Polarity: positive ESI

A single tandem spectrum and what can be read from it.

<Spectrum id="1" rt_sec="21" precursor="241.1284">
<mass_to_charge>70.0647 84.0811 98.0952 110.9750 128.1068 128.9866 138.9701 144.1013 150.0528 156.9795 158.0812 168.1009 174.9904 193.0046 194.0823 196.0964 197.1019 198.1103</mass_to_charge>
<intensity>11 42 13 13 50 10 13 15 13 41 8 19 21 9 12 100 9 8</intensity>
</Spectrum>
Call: Low-mass fragments fit 158.0812 C7H12NO3+, 128.1068 C7H14NO+, 84.0811 C5H10N+, 70.0647 C4H8N+. Possible markers: 84.0811 (lysine or pipecolate immonium). No formula scored well. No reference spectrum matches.
